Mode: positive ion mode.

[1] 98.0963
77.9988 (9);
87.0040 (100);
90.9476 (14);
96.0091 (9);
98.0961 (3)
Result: Ion formula probably C6H12N+. Some main peaks are unassigned, so the spectrum may be mixed. RT = 1.5 min

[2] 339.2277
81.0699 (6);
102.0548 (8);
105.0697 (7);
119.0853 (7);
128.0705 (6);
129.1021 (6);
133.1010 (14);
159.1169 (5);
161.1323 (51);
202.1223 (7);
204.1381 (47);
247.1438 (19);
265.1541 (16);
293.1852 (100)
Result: Likely formula C18H30N2O4 ([M+H]+, ion C18H31N2O4+). RT = 1.6 min.
Assigned peaks: 293.1852 C16H25N2O3+ (C2H6O lost); 265.1541 C14H21N2O3+ (C4H10O lost); 204.1381 C13H18NO+; 161.1323 C12H17+; 159.1169 C12H15+; 133.1010 C10H13+; 129.1021 C6H13N2O+; 128.0705 C6H10NO2+; 119.0853 C9H11+; 105.0697 C8H9+; 102.0548 C4H8NO2+; 81.0699 C6H9+

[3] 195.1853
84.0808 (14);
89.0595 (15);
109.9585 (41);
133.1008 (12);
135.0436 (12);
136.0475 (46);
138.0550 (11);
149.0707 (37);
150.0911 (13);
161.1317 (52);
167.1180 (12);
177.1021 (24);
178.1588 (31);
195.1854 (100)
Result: Ion formula probably C12H23N2+. RT = 1.8 min

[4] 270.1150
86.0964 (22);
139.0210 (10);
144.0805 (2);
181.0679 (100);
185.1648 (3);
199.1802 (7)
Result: Tentative formulas, best first: C13H20NO3S+ (score 0.76, explains 79%). The first would be C13H19NO3S as [M+H]+. Assuming C13H20NO3S+: assigned ions: 181.0679 C10H13OS+, 139.0210 C7H7OS+, 86.0964 C5H12N+. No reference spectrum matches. RT = 2.3 min

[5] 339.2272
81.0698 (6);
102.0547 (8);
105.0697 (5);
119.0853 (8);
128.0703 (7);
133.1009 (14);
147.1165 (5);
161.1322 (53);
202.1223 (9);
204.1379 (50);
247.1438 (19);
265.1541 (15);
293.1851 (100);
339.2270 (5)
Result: Likely formula C18H30N2O4 ([M+H]+, ion C18H31N2O4+). RT = 2.6 min.
Assigned peaks: 339.2270 C18H31N2O4+ precursor; 293.1851 C16H25N2O3+ (C2H6O lost); 265.1541 C14H21N2O3+ (C4H10O lost); 204.1379 C13H18NO+; 161.1322 C12H17+; 147.1165 C11H15+; 133.1009 C10H13+; 128.0703 C6H10NO2+; 119.0853 C9H11+; 105.0697 C8H9+; 102.0547 C4H8NO2+; 81.0698 C6H9+

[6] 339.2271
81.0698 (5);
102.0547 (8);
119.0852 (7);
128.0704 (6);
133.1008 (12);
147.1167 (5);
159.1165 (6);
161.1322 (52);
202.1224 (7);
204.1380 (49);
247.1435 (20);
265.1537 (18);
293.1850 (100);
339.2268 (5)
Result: Likely formula C18H30N2O4 ([M+H]+, ion C18H31N2O4+). RT = 3.1 min.
Assigned peaks: 339.2268 C18H31N2O4+ precursor; 293.1850 C16H25N2O3+ (C2H6O lost); 265.1537 C14H21N2O3+ (C4H10O lost); 204.1380 C13H18NO+; 161.1322 C12H17+; 159.1165 C12H15+; 147.1167 C11H15+; 133.1008 C10H13+; 128.0704 C6H10NO2+; 119.0852 C9H11+; 102.0547 C4H8NO2+; 81.0698 C6H9+

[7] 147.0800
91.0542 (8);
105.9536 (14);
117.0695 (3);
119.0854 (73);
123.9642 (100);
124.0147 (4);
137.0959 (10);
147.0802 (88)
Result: The ion is C10H11O+. RT = 4.2 min

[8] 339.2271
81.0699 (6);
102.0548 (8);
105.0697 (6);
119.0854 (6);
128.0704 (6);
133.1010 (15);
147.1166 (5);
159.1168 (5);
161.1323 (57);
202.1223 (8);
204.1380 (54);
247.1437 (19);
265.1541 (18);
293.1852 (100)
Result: Likely formula C18H30N2O4 ([M+H]+, ion C18H31N2O4+). RT = 5.5 min.
Assigned peaks: 293.1852 C16H25N2O3+ (C2H6O lost); 265.1541 C14H21N2O3+ (C4H10O lost); 204.1380 C13H18NO+; 161.1323 C12H17+; 159.1168 C12H15+; 147.1166 C11H15+; 133.1010 C10H13+; 128.0704 C6H10NO2+; 119.0854 C9H11+; 105.0697 C8H9+; 102.0548 C4H8NO2+; 81.0699 C6H9+

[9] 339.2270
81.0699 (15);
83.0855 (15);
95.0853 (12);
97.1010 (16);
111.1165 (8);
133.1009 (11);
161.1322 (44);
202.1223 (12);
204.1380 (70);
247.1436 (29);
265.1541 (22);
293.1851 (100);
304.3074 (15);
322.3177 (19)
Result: Ion formula probably C18H31N2O4+. RT = 7.3 min.
Assigned peaks: 293.1851 C16H25N2O3+ (C2H6O lost); 265.1541 C14H21N2O3+ (C4H10O lost); 204.1380 C13H18NO+; 161.1322 C12H17+; 133.1009 C10H13+; 111.1165 C8H15+; 97.1010 C7H13+; 95.0853 C7H11+; 83.0855 C6H11+; 81.0699 C6H9+

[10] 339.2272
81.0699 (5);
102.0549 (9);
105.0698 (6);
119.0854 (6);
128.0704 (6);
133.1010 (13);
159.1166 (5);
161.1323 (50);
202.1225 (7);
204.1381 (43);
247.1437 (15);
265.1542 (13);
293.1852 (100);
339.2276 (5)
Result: Likely formula C18H30N2O4 ([M+H]+, ion C18H31N2O4+). RT = 9.8 min.
Assigned peaks: 339.2276 C18H31N2O4+ precursor; 293.1852 C16H25N2O3+ (C2H6O lost); 265.1542 C14H21N2O3+ (C4H10O lost); 204.1381 C13H18NO+; 161.1323 C12H17+; 159.1166 C12H15+; 133.1010 C10H13+; 128.0704 C6H10NO2+; 119.0854 C9H11+; 105.0698 C8H9+; 102.0549 C4H8NO2+; 81.0699 C6H9+

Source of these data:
Source: Homo sapiens
Mass spectrometer: Q Exactive
Extract: methanol-water (1:1)
Clinical group: no disease reported
Method: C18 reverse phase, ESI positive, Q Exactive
Material: tooth powder
Data set: phase2 1000 teeth
Keywords: Teeth, Stains
